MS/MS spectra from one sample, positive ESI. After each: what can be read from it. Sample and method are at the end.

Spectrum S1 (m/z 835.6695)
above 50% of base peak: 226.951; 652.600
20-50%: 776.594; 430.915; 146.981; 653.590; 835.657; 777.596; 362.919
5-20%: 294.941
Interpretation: The ion is C47H93N2NaO6P+. (p = 0.91). Eluted at 656 s.
Annotated peaks: 835.657 C47H93N2NaO6P+ precursor; 776.594 C44H84NNaO6P+ (C3H9N lost)

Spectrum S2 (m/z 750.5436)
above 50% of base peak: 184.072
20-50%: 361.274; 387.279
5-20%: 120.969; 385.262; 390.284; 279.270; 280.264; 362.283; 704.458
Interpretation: Ion C43H77NO7P+, likely [M+H-H2O]+ of C43H78NO8P; structure open. (p = 0.76). Eluted at 447 s.
Annotated peaks: 361.274 C23H37O3+; 280.264 C18H34NO+; 279.270 C19H35O+; 184.072 C5H15NO4P+; 120.969 C2H2O4P+

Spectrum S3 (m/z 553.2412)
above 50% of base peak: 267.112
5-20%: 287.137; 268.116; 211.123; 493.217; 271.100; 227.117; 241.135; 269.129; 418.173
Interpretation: Candidate ion formulas, none certain: C26H37N2O11+ 0.12. Eluted at 339 s.

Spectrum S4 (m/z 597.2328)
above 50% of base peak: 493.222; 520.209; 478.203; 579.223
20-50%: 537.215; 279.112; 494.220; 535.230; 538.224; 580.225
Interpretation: Neutral losses: H2O to 579.223, C2H4O2 to 537.215. Candidate ion formulas, none certain: C33H33N4O7+ 0.17. Eluted at 316 s.

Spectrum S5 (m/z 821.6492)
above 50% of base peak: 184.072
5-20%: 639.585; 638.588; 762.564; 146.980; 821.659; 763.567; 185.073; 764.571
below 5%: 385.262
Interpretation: Tentatively the lipid SM 43:5;O2 (C48H89N2O6P, [M+H]+). (p = 0.66). Eluted at 465 s.
Annotated peaks: 763.567 C44H80N2O6P+ (C4H10 lost); 638.588 C43H76NO2+ (C5H14NO4P lost); 184.072 C5H15NO4P+

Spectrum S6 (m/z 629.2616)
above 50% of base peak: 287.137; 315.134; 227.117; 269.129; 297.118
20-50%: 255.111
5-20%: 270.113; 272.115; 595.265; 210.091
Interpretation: Tentative composition C34H37N4O8+. Another ion of the same compound would help confirm this. (p = 0.74). Eluted at 254 s.
Annotated peaks: 297.118 C12H17N4O5+; 272.115 C18H14N3+; 270.113 C16H16NO3+; 255.111 C15H15N2O2+; 227.117 C14H15N2O+; 210.091 C14H12NO+

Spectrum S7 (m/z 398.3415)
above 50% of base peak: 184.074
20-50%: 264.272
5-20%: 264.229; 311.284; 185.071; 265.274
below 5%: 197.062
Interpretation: Candidate ion formulas, none certain: C27H44NO+ 0.67. The first would be C27H43NO as [M+H]+. Eluted at 523 s.

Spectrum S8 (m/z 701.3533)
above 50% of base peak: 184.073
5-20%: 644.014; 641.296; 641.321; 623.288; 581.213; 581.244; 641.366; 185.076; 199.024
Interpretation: Unknown. Eluted at 338 s.

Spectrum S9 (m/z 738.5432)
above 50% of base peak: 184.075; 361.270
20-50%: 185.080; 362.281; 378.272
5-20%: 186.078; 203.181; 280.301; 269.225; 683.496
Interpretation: Likely the lipid PC O-34:5 (C42H76NO7P, [M+H]+). (p = 0.76). Eluted at 485 s.
Annotated peaks: 683.496 C39H72O7P+ (C3H5N lost); 378.272 C19H41NO4P+; 361.270 C23H37O3+; 280.301 C19H38N+; 269.225 C20H29+

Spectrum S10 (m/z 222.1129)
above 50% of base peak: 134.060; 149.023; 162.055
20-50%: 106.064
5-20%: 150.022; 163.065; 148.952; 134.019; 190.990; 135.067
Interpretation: Ion C12H16NO3+, likely [M+H]+ of C12H15NO3; structure open. (p = 0.86). Eluted at 304 s.
Annotated peaks: 162.055 C9H8NO2+ (C3H8O lost); 149.023 C8H5O3+ (C4H11N lost); 134.060 C8H8NO+ (C4H8O2 lost); 106.064 C7H8N+ (C5H8O3 lost)

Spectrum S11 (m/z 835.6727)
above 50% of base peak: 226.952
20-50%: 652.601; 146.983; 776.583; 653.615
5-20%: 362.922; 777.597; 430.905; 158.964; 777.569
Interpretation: The ion is C47H93N2NaO6P+. Eluted at 690 s.

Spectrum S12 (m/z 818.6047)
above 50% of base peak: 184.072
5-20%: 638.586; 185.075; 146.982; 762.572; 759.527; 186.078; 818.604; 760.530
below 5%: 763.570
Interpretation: Ion C48H85NO7P+, likely [M+H]+ of C48H84NO7P; structure open. (p = 0.83). Eluted at 481 s.
Annotated peaks: 818.604 C48H85NO7P+ precursor; 762.572 C45H81NO6P+ (C3H4O lost); 760.530 C44H75NO7P+ (C4H10 lost); 759.527 C45H76O7P+ (C3H9N lost); 638.586 C43H76NO2+ (C5H9O5P lost); 184.072 C5H15NO4P+; 146.982 C4H4O4P+

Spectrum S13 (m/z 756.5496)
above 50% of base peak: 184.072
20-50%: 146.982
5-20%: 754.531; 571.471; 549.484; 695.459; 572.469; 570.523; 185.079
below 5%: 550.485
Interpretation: Ion C42H79NO8P+, likely [M+H]+ of C42H78NO8P; structure open. Likely class: Glycerophospholipids. (p = 0.85). Eluted at 479 s.
Annotated peaks: 571.471 C37H63O4+ (C5H16NO4P lost); 570.523 C38H68NO2+ (C4H11O6P lost); 549.484 C35H65O4+; 185.079 C9H13O4+; 184.072 C5H15NO4P+; 146.982 C4H4O4P+

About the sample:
Source given for the study: animalia
Acquired on: maXis
Preparation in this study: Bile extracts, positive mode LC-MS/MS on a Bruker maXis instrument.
Method: positive mode LC-MS/MS, maXis
Material: bile
Title: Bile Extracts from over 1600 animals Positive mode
